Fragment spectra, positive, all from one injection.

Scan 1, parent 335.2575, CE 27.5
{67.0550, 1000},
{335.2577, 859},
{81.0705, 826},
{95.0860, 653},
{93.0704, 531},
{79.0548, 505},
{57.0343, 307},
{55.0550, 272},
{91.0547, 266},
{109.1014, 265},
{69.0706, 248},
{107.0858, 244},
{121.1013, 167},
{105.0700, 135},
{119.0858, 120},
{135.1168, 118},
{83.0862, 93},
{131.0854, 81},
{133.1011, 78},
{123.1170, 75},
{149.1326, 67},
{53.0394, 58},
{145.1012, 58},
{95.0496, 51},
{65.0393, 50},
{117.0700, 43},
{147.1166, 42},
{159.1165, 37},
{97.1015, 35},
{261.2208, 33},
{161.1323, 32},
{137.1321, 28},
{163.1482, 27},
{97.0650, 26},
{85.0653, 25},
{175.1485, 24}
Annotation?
Tentatively the lipid MG 18:3 (C21H36O4, [M+H-H2O]+). (p = 0.60).
Peaks:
  m/z 335.2577 C21H35O3+ (precursor)
  m/z 149.1326 C11H17+
  m/z 147.1166 C11H15+
  m/z 145.1012 C11H13+
  m/z 135.1168 C10H15+
  m/z 133.1011 C10H13+
  m/z 131.0854 C10H11+
  m/z 123.1170 C9H15+
  m/z 121.1013 C9H13+
  m/z 119.0858 C9H11+
  m/z 117.0700 C9H9+
  m/z 109.1014 C8H13+
  m/z 107.0858 C8H11+
  m/z 105.0700 C8H9+
  m/z 95.0860 C7H11+
  m/z 95.0496 C6H7O+
  m/z 93.0704 C7H9+
  m/z 91.0547 C7H7+
  m/z 83.0862 C6H11+
  m/z 81.0705 C6H9+
  m/z 79.0548 C6H7+
  m/z 69.0706 C5H9+
  m/z 67.0550 C5H7+
  m/z 65.0393 C5H5+
  m/z 57.0343 C3H5O+
  m/z 55.0550 C4H7+
  m/z 53.0394 C4H5+

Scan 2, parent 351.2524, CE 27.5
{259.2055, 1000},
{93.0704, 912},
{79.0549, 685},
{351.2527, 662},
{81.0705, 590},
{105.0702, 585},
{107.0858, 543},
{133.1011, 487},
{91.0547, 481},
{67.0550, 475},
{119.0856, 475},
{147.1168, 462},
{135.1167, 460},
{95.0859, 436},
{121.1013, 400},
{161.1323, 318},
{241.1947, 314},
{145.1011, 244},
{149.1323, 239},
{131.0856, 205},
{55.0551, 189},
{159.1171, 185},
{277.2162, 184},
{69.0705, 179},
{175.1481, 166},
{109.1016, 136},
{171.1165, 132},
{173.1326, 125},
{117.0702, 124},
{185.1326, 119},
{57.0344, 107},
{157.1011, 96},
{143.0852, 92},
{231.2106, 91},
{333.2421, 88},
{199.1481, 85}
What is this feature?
C21H35O4+; most likely C21H34O4 as [M+H]+. No structure assigned. (p = 0.93).
Peaks:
  m/z 351.2527 C21H35O4+ (precursor)
  m/z 333.2421 C21H33O3+
  m/z 277.2162 C18H29O2+
  m/z 259.2055 C18H27O+
  m/z 241.1947 C18H25+
  m/z 231.2106 C17H27+
  m/z 185.1326 C14H17+
  m/z 175.1481 C13H19+
  m/z 173.1326 C13H17+
  m/z 171.1165 C13H15+
  m/z 161.1323 C12H17+
  m/z 159.1171 C12H15+
  m/z 157.1011 C12H13+
  m/z 149.1323 C11H17+
  m/z 147.1168 C11H15+
  m/z 145.1011 C11H13+
  m/z 143.0852 C11H11+
  m/z 135.1167 C10H15+
  m/z 133.1011 C10H13+
  m/z 131.0856 C10H11+
  m/z 121.1013 C9H13+
  m/z 119.0856 C9H11+
  m/z 117.0702 C9H9+
  m/z 109.1016 C8H13+
  m/z 107.0858 C8H11+
  m/z 105.0702 C8H9+
  m/z 95.0859 C7H11+
  m/z 93.0704 C7H9+
  m/z 91.0547 C7H7+
  m/z 81.0705 C6H9+
  m/z 79.0549 C6H7+
  m/z 69.0705 C5H9+
  m/z 67.0550 C5H7+
  m/z 57.0344 C3H5O+
  m/z 55.0551 C4H7+

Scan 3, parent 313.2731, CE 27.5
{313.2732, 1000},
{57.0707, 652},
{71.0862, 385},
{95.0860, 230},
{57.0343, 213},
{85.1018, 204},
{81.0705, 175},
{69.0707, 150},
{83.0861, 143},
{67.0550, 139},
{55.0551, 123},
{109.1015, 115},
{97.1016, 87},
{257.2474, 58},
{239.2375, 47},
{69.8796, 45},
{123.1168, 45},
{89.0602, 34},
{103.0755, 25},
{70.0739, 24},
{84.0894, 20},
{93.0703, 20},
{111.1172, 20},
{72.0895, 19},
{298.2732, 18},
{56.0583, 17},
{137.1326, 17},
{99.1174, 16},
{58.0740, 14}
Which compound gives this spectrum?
Tentatively the lipid MG 16:0 (C19H38O4, [M+H-H2O]+). (p = 0.67).
Peaks:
  m/z 313.2732 C19H37O3+ (precursor)
  m/z 257.2474 C16H33O2+
  m/z 239.2375 C16H31O+
  m/z 123.1168 C9H15+
  m/z 109.1015 C8H13+
  m/z 97.1016 C7H13+
  m/z 95.0860 C7H11+
  m/z 85.1018 C6H13+
  m/z 83.0861 C6H11+
  m/z 81.0705 C6H9+
  m/z 71.0862 C5H11+
  m/z 69.0707 C5H9+
  m/z 67.0550 C5H7+
  m/z 57.0707 C4H9+
  m/z 57.0343 C3H5O+
  m/z 55.0551 C4H7+

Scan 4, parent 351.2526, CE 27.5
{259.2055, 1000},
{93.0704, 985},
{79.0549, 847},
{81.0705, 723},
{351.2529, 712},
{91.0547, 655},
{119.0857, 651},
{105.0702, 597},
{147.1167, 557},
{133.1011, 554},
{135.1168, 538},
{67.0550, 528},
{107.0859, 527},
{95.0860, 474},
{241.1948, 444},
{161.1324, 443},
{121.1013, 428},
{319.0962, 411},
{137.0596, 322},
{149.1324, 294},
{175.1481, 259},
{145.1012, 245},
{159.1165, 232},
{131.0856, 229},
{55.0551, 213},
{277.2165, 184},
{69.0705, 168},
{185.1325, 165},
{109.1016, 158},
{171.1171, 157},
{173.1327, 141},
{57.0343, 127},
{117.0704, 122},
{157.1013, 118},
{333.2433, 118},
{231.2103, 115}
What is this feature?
C21H35O4+; most likely C21H34O4 as [M+H]+. No structure assigned. (p = 0.92).
Peaks:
  m/z 351.2529 C21H35O4+ (precursor)
  m/z 333.2433 C21H33O3+
  m/z 277.2165 C18H29O2+
  m/z 259.2055 C18H27O+
  m/z 241.1948 C18H25+
  m/z 231.2103 C17H27+
  m/z 185.1325 C14H17+
  m/z 175.1481 C13H19+
  m/z 173.1327 C13H17+
  m/z 171.1171 C13H15+
  m/z 161.1324 C12H17+
  m/z 159.1165 C12H15+
  m/z 157.1013 C12H13+
  m/z 149.1324 C11H17+
  m/z 147.1167 C11H15+
  m/z 145.1012 C11H13+
  m/z 137.0596 C8H9O2+
  m/z 135.1168 C10H15+
  m/z 133.1011 C10H13+
  m/z 131.0856 C10H11+
  m/z 121.1013 C9H13+
  m/z 119.0857 C9H11+
  m/z 117.0704 C9H9+
  m/z 109.1016 C8H13+
  m/z 107.0859 C8H11+
  m/z 105.0702 C8H9+
  m/z 95.0860 C7H11+
  m/z 93.0704 C7H9+
  m/z 91.0547 C7H7+
  m/z 81.0705 C6H9+
  m/z 79.0549 C6H7+
  m/z 69.0705 C5H9+
  m/z 67.0550 C5H7+
  m/z 57.0343 C3H5O+
  m/z 55.0551 C4H7+

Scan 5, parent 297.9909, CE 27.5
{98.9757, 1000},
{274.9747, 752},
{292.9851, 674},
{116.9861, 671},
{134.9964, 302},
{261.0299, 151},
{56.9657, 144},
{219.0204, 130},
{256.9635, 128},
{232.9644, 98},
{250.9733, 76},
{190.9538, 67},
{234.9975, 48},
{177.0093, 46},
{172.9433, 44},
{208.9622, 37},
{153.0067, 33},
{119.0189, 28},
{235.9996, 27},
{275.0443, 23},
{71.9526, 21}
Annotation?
Likely inorganic or metal-containing ion. (p = 0.80).

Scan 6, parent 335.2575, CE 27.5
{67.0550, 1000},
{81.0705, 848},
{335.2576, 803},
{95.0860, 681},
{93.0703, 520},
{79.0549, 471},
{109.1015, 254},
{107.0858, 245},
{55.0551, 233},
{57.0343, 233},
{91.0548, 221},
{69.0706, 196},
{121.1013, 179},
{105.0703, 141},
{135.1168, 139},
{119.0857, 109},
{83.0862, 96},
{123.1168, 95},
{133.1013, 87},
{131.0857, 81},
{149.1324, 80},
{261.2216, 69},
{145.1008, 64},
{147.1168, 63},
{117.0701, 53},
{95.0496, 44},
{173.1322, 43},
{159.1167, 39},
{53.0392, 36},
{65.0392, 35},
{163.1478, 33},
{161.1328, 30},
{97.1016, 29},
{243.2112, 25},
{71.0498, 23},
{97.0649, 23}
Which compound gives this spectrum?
Tentatively the lipid MG 18:3 (C21H36O4, [M+H-H2O]+). (p = 0.60).
Peaks:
  m/z 335.2576 C21H35O3+ (precursor)
  m/z 261.2216 C18H29O+
  m/z 173.1322 C13H17+
  m/z 149.1324 C11H17+
  m/z 147.1168 C11H15+
  m/z 145.1008 C11H13+
  m/z 135.1168 C10H15+
  m/z 133.1013 C10H13+
  m/z 131.0857 C10H11+
  m/z 123.1168 C9H15+
  m/z 121.1013 C9H13+
  m/z 119.0857 C9H11+
  m/z 117.0701 C9H9+
  m/z 109.1015 C8H13+
  m/z 107.0858 C8H11+
  m/z 105.0703 C8H9+
  m/z 95.0860 C7H11+
  m/z 95.0496 C6H7O+
  m/z 93.0703 C7H9+
  m/z 91.0548 C7H7+
  m/z 83.0862 C6H11+
  m/z 81.0705 C6H9+
  m/z 79.0549 C6H7+
  m/z 69.0706 C5H9+
  m/z 67.0550 C5H7+
  m/z 57.0343 C3H5O+
  m/z 55.0551 C4H7+

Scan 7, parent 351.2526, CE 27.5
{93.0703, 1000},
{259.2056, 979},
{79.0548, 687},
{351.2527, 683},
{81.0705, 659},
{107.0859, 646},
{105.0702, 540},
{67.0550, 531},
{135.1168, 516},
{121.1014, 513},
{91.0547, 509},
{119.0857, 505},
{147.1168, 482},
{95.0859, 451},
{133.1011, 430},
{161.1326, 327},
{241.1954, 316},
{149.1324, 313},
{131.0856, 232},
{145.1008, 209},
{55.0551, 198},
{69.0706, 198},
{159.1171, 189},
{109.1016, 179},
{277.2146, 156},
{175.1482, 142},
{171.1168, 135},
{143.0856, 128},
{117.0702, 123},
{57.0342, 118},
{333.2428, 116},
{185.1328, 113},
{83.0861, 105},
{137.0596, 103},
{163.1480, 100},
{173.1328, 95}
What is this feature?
C21H35O4+; most likely C21H34O4 as [M+H]+. No structure assigned. (p = 0.93).
Peaks:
  m/z 351.2527 C21H35O4+ (precursor)
  m/z 333.2428 C21H33O3+
  m/z 259.2056 C18H27O+
  m/z 241.1954 C18H25+
  m/z 185.1328 C14H17+
  m/z 175.1482 C13H19+
  m/z 173.1328 C13H17+
  m/z 171.1168 C13H15+
  m/z 163.1480 C12H19+
  m/z 161.1326 C12H17+
  m/z 159.1171 C12H15+
  m/z 149.1324 C11H17+
  m/z 147.1168 C11H15+
  m/z 145.1008 C11H13+
  m/z 143.0856 C11H11+
  m/z 137.0596 C8H9O2+
  m/z 135.1168 C10H15+
  m/z 133.1011 C10H13+
  m/z 131.0856 C10H11+
  m/z 121.1014 C9H13+
  m/z 119.0857 C9H11+
  m/z 117.0702 C9H9+
  m/z 109.1016 C8H13+
  m/z 107.0859 C8H11+
  m/z 105.0702 C8H9+
  m/z 95.0859 C7H11+
  m/z 93.0703 C7H9+
  m/z 91.0547 C7H7+
  m/z 83.0861 C6H11+
  m/z 81.0705 C6H9+
  m/z 79.0548 C6H7+
  m/z 69.0706 C5H9+
  m/z 67.0550 C5H7+
  m/z 57.0342 C3H5O+
  m/z 55.0551 C4H7+

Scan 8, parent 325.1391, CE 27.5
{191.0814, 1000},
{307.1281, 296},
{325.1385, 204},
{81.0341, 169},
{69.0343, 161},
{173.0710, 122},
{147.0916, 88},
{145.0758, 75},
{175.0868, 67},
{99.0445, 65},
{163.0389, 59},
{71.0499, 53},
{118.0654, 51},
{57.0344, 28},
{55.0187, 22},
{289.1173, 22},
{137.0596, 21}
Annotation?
Likely Quinoxalinedione + 2Methyl +, Cc1cc2[nH]c(=O)c(=O)n(CC(O)C(O)C(O)CO)c2cc1C (C15H20N2O6, [M+H]+). (p = 0.82).
Peaks:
  m/z 325.1385 C15H21N2O6+ (precursor)
  m/z 307.1281 C15H19N2O5+
  m/z 191.0814 C10H11N2O2+ from *n1c(=O)c(=O)[nH]c2cc(C)c(C)cc21
  m/z 175.0868 C10H11N2O+
  m/z 173.0710 C10H9N2O+
  m/z 163.0389 C9H7O3+
  m/z 147.0916 C9H11N2+
  m/z 145.0758 C9H9N2+
  m/z 118.0654 C8H8N+
  m/z 99.0445 C5H7O2+
  m/z 81.0341 C5H5O+
  m/z 71.0499 C4H7O+
  m/z 69.0343 C4H5O+
Structure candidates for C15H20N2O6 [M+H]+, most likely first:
  Quinoxalinedione + 2Methyl +, Cc1cc2[nH]c(=O)c(=O)n(CC(O)C(O)C(O)CO)c2cc1C 82%
  none of these 18%

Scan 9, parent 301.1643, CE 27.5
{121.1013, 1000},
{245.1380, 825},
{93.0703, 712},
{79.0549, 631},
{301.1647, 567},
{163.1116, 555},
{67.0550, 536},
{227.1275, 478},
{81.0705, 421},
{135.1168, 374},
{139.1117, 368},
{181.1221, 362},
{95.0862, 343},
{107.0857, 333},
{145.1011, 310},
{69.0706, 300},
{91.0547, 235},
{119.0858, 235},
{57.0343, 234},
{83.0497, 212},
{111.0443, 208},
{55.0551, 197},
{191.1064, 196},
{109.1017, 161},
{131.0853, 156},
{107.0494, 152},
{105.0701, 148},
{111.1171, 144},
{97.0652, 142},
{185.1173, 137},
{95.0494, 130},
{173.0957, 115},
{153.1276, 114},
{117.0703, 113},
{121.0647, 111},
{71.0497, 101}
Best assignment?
Tentative composition C15H25O6+. (p = 0.77).
Peaks:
  m/z 301.1647 C15H25O6+ (precursor)
  m/z 245.1380 C12H21O5+
  m/z 227.1275 C12H19O4+
  m/z 191.1064 C12H15O2+
  m/z 185.1173 C10H17O3+
  m/z 181.1221 C11H17O2+
  m/z 173.0957 C12H13O+
  m/z 163.1116 C11H15O+
  m/z 153.1276 C10H17O+
  m/z 145.1011 C11H13+
  m/z 139.1117 C9H15O+
  m/z 135.1168 C10H15+
  m/z 131.0853 C10H11+
  m/z 121.1013 C9H13+
  m/z 121.0647 C8H9O+
  m/z 119.0858 C9H11+
  m/z 117.0703 C9H9+
  m/z 111.1171 C8H15+
  m/z 111.0443 C6H7O2+
  m/z 109.1017 C8H13+
  m/z 107.0857 C8H11+
  m/z 107.0494 C7H7O+
  m/z 105.0701 C8H9+
  m/z 97.0652 C6H9O+
  m/z 95.0862 C7H11+
  m/z 95.0494 C6H7O+
  m/z 93.0703 C7H9+
  m/z 91.0547 C7H7+
  m/z 83.0497 C5H7O+
  m/z 81.0705 C6H9+
  m/z 79.0549 C6H7+
  m/z 71.0497 C4H7O+
  m/z 69.0706 C5H9+
  m/z 67.0550 C5H7+
  m/z 57.0343 C3H5O+
  m/z 55.0551 C4H7+

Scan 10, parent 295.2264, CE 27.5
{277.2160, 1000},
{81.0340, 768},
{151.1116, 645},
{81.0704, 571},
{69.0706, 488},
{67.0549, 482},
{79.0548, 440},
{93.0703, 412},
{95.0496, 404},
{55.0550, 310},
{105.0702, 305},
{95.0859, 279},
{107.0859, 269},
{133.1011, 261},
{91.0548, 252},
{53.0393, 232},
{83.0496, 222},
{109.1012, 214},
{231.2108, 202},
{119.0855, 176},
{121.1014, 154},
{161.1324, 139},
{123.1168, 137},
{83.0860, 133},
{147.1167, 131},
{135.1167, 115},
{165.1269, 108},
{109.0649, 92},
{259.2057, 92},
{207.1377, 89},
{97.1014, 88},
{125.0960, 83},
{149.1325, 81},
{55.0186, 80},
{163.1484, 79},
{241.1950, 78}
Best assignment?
Tentatively the lipid FA 18:3;O (C18H30O3, [M+H]+). (p = 0.55).
Peaks:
  m/z 277.2160 C18H29O2+
  m/z 259.2057 C18H27O+
  m/z 241.1950 C18H25+
  m/z 231.2108 C17H27+
  m/z 207.1377 C13H19O2+
  m/z 165.1269 C11H17O+
  m/z 163.1484 C12H19+
  m/z 161.1324 C12H17+
  m/z 151.1116 C10H15O+
  m/z 149.1325 C11H17+
  m/z 147.1167 C11H15+
  m/z 135.1167 C10H15+
  m/z 133.1011 C10H13+
  m/z 125.0960 C8H13O+
  m/z 123.1168 C9H15+
  m/z 121.1014 C9H13+
  m/z 119.0855 C9H11+
  m/z 109.1012 C8H13+
  m/z 109.0649 C7H9O+
  m/z 107.0859 C8H11+
  m/z 105.0702 C8H9+
  m/z 97.1014 C7H13+
  m/z 95.0859 C7H11+
  m/z 95.0496 C6H7O+
  m/z 93.0703 C7H9+
  m/z 91.0548 C7H7+
  m/z 83.0860 C6H11+
  m/z 83.0496 C5H7O+
  m/z 81.0704 C6H9+
  m/z 81.0340 C5H5O+
  m/z 79.0548 C6H7+
  m/z 69.0706 C5H9+
  m/z 67.0549 C5H7+
  m/z 55.0550 C4H7+
  m/z 55.0186 C3H3O+
  m/z 53.0393 C4H5+

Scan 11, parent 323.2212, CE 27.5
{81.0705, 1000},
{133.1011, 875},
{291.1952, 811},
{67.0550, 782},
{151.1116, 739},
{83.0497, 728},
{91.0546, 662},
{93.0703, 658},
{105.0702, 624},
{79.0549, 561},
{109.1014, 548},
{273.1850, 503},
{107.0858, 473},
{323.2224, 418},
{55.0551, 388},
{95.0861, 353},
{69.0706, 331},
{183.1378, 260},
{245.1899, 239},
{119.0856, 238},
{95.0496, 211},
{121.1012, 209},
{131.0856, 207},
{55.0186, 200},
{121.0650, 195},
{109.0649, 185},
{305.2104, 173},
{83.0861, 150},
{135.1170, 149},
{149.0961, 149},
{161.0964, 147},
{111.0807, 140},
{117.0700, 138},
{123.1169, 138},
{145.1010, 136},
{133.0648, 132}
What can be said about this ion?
Tentatively the lipid FA 18:4;O2 methyl ester (C19H30O4, [M+H]+). (p = 0.52).
Peaks:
  m/z 323.2224 C19H31O4+ (precursor)
  m/z 305.2104 C19H29O3+
  m/z 291.1952 C18H27O3+
  m/z 273.1850 C18H25O2+
  m/z 245.1899 C17H25O+
  m/z 183.1378 C11H19O2+
  m/z 161.0964 C11H13O+
  m/z 151.1116 C10H15O+
  m/z 149.0961 C10H13O+
  m/z 145.1010 C11H13+
  m/z 135.1170 C10H15+
  m/z 133.1011 C10H13+
  m/z 133.0648 C9H9O+
  m/z 131.0856 C10H11+
  m/z 123.1169 C9H15+
  m/z 121.1012 C9H13+
  m/z 121.0650 C8H9O+
  m/z 119.0856 C9H11+
  m/z 117.0700 C9H9+
  m/z 111.0807 C7H11O+
  m/z 109.1014 C8H13+
  m/z 109.0649 C7H9O+
  m/z 107.0858 C8H11+
  m/z 105.0702 C8H9+
  m/z 95.0861 C7H11+
  m/z 95.0496 C6H7O+
  m/z 93.0703 C7H9+
  m/z 91.0546 C7H7+
  m/z 83.0861 C6H11+
  m/z 83.0497 C5H7O+
  m/z 81.0705 C6H9+
  m/z 79.0549 C6H7+
  m/z 69.0706 C5H9+
  m/z 67.0550 C5H7+
  m/z 55.0551 C4H7+
  m/z 55.0186 C3H3O+

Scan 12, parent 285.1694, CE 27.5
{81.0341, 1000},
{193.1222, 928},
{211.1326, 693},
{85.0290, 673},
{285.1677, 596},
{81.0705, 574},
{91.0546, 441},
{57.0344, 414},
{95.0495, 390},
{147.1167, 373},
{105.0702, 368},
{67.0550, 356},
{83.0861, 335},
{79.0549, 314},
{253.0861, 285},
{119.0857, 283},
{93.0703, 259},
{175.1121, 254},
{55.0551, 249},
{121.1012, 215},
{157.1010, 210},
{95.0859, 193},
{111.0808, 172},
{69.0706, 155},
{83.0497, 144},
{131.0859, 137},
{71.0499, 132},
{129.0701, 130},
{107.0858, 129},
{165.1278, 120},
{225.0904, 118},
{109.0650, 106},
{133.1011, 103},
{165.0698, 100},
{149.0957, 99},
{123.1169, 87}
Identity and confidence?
Fragments with one fitting formula: 165.1278 C11H17O+, 149.0957 C10H13O+, 147.1167 C11H15+, 133.1011 C10H13+, 131.0859 C10H11+, 123.1169 C9H15+, 121.1012 C9H13+, 119.0857 C9H11+, 111.0808 C7H11O+, 109.0650 C7H9O+, 107.0858 C8H11+, 105.0702 C8H9+, 95.0859 C7H11+, 95.0495 C6H7O+, 93.0703 C7H9+, 91.0546 C7H7+, 85.0290 C4H5O2+, 83.0497 C5H7O+. Often a marker: 91.0546 (benzyl or tropylium); isomers are possible.

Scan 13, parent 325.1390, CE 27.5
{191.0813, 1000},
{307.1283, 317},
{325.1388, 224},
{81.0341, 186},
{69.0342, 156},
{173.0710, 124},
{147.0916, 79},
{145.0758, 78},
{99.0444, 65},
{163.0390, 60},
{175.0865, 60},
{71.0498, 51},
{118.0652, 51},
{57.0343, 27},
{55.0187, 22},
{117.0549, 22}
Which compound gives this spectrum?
Likely Quinoxalinedione + 2Methyl +, Cc1cc2[nH]c(=O)c(=O)n(CC(O)C(O)C(O)CO)c2cc1C (C15H20N2O6, [M+H]+). (p = 0.83).
Peaks:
  m/z 325.1388 C15H21N2O6+ (precursor)
  m/z 307.1283 C15H19N2O5+
  m/z 191.0813 C10H11N2O2+ from *n1c(=O)c(=O)[nH]c2cc(C)c(C)cc21
  m/z 175.0865 C10H11N2O+
  m/z 173.0710 C10H9N2O+
  m/z 163.0390 C9H7O3+
  m/z 147.0916 C9H11N2+
  m/z 145.0758 C9H9N2+
  m/z 118.0652 C8H8N+
  m/z 99.0444 C5H7O2+
  m/z 81.0341 C5H5O+
  m/z 71.0498 C4H7O+
  m/z 69.0342 C4H5O+
Structure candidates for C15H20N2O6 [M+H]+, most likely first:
  Quinoxalinedione + 2Methyl +, Cc1cc2[nH]c(=O)c(=O)n(CC(O)C(O)C(O)CO)c2cc1C 83%
  none of these 17%

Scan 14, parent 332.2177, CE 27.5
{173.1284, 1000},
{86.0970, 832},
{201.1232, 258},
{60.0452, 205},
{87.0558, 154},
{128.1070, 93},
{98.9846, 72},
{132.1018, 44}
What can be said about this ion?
Tentatively Ser-Ile-Leu, CCC(C)C(NC(=O)C(N)CO)C(=O)NC(CC(C)C)C(=O)O or a related isomer (C15H29N3O5, [M+H]+). (p = 0.51).
Peaks:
  m/z 201.1232 C9H17N2O3+
  m/z 173.1284 C8H17N2O2+
  m/z 132.1018 C6H14NO2+
  m/z 128.1070 C7H14NO+
  m/z 87.0558 C3H7N2O+
  m/z 86.0970 C5H12N+
  m/z 60.0452 C2H6NO+
Structure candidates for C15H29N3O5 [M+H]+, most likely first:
  Ser-Ile-Ile, CCC(C)C(NC(=O)C(NC(=O)C(N)CO)C(C)CC)C(=O)O 16%
  Ser-Ile-Leu, CCC(C)C(NC(=O)C(N)CO)C(=O)NC(CC(C)C)C(=O)O 10%
  Ser-Leu-Leu, CC(C)CC(NC(=O)C(CC(C)C)NC(=O)C(N)CO)C(=O)O 4%
  Ser-Leu-Ile, CCC(C)C(NC(=O)C(CC(C)C)NC(=O)C(N)CO)C(=O)O 4%
  none of these 66%

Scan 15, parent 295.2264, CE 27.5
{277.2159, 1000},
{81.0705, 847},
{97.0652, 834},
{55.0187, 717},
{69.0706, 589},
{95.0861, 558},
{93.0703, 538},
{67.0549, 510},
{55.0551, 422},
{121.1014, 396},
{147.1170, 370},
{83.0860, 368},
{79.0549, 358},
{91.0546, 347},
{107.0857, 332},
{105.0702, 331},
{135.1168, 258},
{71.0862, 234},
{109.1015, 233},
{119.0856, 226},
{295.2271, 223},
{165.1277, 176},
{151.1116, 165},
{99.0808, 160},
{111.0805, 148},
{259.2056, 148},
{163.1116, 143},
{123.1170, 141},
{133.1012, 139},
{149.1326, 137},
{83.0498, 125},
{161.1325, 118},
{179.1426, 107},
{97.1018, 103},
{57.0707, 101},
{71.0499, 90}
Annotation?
C18H31O3+; most likely C18H30O3 as [M+H]+. No structure assigned. (p = 0.74).
Peaks:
  m/z 295.2271 C18H31O3+ (precursor)
  m/z 277.2159 C18H29O2+
  m/z 259.2056 C18H27O+
  m/z 179.1426 C12H19O+
  m/z 165.1277 C11H17O+
  m/z 163.1116 C11H15O+
  m/z 161.1325 C12H17+
  m/z 151.1116 C10H15O+
  m/z 149.1326 C11H17+
  m/z 147.1170 C11H15+
  m/z 135.1168 C10H15+
  m/z 133.1012 C10H13+
  m/z 123.1170 C9H15+
  m/z 121.1014 C9H13+
  m/z 119.0856 C9H11+
  m/z 111.0805 C7H11O+
  m/z 109.1015 C8H13+
  m/z 107.0857 C8H11+
  m/z 105.0702 C8H9+
  m/z 99.0808 C6H11O+
  m/z 97.1018 C7H13+
  m/z 97.0652 C6H9O+
  m/z 95.0861 C7H11+
  m/z 93.0703 C7H9+
  m/z 91.0546 C7H7+
  m/z 83.0860 C6H11+
  m/z 83.0498 C5H7O+
  m/z 81.0705 C6H9+
  m/z 79.0549 C6H7+
  m/z 71.0862 C5H11+
  m/z 71.0499 C4H7O+
  m/z 69.0706 C5H9+
  m/z 67.0549 C5H7+
  m/z 57.0707 C4H9+
  m/z 55.0551 C4H7+
  m/z 55.0187 C3H3O+

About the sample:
Species named by the depositors: Cyperus rotundus
Acquired on: Q Exactive
Study: Reference metabolome of Cyperus rotundus, several tissues, redundant spectra removed
